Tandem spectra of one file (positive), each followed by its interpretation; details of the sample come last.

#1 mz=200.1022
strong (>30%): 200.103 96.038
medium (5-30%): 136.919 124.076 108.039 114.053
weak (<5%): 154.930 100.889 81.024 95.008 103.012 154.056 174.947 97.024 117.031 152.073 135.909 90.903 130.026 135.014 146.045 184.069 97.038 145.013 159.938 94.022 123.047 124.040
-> Fragments with one fitting formula: 124.076 C7H10NO+. No confident formula. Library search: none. RT = 0.8 min

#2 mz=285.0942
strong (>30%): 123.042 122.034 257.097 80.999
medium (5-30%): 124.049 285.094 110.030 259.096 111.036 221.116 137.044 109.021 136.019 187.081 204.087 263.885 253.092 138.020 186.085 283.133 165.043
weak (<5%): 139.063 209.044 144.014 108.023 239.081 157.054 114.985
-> Precursor loses C6H10O5 to 123.042. Fragments with one fitting formula: 122.034 C5H4N3O+. No confident formula. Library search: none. RT = 0.8 min

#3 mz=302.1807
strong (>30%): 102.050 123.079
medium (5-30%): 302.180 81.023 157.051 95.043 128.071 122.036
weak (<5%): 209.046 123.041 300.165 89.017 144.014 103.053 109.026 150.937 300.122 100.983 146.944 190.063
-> No confident formula. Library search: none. RT = 0.9 min

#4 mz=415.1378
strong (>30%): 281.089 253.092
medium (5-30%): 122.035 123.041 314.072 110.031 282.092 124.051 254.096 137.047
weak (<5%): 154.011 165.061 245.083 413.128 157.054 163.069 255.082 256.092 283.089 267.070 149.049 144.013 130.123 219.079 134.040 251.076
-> Fragments with one fitting formula: 124.051 C5H6N3O+, 122.035 C5H4N3O+. No confident formula. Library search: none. RT = 1.1 min

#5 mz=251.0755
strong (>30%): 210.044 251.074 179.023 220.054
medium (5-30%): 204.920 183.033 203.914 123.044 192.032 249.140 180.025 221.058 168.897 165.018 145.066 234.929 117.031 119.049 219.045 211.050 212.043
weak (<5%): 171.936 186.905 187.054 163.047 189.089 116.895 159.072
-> No confident formula. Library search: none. RT = 1.7 min

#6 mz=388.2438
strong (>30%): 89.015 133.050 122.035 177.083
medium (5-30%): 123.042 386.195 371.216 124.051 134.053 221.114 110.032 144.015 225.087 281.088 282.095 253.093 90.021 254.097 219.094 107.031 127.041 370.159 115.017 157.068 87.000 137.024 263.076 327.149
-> Precursor loses NH3 to 371.216. Fragments with one fitting formula: 133.050 C5H9O4+, 124.051 C5H6N3O+, 122.035 C5H4N3O+. No confident formula. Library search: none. RT = 2.3 min

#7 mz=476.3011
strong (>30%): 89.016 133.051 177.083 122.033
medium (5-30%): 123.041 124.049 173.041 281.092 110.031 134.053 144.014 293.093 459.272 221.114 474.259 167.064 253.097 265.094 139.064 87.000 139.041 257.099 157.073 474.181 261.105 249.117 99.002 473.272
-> Best ion formula, uncertain: C27H42NO6+. This scan alone may not settle the call. RT = 2.4 min

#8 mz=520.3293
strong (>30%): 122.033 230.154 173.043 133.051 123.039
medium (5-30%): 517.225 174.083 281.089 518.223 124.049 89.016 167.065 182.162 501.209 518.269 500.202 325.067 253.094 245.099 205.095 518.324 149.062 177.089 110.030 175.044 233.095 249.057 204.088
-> Fragments with one fitting formula: 133.051 C6H5N4+. No confident formula. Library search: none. RT = 2.5 min

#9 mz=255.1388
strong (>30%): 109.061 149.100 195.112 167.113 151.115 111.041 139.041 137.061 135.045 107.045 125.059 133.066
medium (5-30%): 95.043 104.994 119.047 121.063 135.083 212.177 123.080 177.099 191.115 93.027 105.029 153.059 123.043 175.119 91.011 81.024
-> Fragments with one fitting formula: 123.080 C8H11O+. No confident formula. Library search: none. RT = 3.0 min

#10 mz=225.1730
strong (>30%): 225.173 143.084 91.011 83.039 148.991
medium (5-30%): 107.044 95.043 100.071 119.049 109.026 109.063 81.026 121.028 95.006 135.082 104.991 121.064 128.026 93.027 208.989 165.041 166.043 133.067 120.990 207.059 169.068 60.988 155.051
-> No confident formula. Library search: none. RT = 3.1 min

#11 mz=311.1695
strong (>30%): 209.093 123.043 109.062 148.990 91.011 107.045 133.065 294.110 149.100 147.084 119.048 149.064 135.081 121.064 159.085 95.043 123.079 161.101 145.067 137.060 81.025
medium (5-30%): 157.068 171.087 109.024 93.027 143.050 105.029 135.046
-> Fragments with one fitting formula: 137.060 C8H9O2+. No confident formula. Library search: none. RT = 3.2 min

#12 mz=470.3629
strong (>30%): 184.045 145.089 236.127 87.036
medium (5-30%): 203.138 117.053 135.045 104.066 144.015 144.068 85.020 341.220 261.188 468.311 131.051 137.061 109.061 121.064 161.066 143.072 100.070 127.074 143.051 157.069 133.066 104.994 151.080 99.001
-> No confident formula. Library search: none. RT = 3.2 min

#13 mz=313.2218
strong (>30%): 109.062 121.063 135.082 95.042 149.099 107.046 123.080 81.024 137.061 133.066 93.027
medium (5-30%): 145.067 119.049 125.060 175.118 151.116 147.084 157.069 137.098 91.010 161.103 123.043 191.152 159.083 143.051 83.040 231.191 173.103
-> Fragments with one fitting formula: 173.103 C6H13N4O2+, 125.060 C7H9O2+. No confident formula. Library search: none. RT = 3.2 min

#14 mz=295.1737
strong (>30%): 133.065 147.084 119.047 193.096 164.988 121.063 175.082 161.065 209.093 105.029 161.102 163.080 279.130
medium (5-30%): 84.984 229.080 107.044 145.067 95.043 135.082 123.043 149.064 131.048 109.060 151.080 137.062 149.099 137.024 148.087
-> No confident formula. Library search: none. RT = 3.3 min

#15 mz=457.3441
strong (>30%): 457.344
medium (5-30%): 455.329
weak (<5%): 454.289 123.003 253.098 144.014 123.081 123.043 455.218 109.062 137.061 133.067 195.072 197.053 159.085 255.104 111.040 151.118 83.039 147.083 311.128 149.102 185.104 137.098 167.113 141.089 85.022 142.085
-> Fragments with one fitting formula: 123.081 C8H11O+. No confident formula. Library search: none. RT = 4.0 min

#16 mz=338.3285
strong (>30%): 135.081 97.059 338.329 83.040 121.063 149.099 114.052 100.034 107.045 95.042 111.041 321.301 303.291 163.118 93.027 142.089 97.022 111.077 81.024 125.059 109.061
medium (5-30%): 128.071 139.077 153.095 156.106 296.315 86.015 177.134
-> Precursor loses NH3 to 321.301, H2O + NH3 to 303.291. Fragments with one fitting formula: 128.071 C6H10NO2+. No confident formula. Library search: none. RT = 4.4 min

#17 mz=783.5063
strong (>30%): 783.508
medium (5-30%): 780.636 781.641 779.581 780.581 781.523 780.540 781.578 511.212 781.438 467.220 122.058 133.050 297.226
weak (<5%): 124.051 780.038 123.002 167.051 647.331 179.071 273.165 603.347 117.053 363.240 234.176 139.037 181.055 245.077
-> Fragments with one fitting formula: 133.050 C5H9O4+, 124.051 C5H6N3O+. No confident formula. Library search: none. RT = 4.5 min

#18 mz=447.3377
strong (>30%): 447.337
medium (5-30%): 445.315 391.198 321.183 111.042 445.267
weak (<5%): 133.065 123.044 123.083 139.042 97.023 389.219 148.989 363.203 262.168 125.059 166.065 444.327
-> Fragments with one fitting formula: 125.059 C7H9O2+, 123.044 C7H7O2+. No confident formula. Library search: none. RT = 5.0 min

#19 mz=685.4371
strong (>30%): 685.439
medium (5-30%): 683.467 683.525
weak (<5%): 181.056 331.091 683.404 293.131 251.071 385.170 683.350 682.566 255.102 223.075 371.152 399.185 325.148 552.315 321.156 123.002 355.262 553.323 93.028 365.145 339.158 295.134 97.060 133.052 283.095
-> Best ion formula, uncertain: C42H63NaO4P+. Another ion of the same compound would help confirm this. RT = 5.3 min

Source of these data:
Instrument: impact HD
Study design: and exo-metabolomes of different Pseudo-nitzschia multistriata diatom strains were profiled by LC-MS/MS. Cell pellets (endometabolome) and culture medium extracts (exometabolome) from many strains were analysed, together with medium blanks and QC runs.
Preparation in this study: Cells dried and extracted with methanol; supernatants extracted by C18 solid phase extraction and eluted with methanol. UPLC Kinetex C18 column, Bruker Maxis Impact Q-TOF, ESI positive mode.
This injection: extract: methanol; C18 solid phase extraction; run type: medium control; material: culture supernatant (exometabolome)
Title: Pseudo-nitzschia multistriata
MassIVE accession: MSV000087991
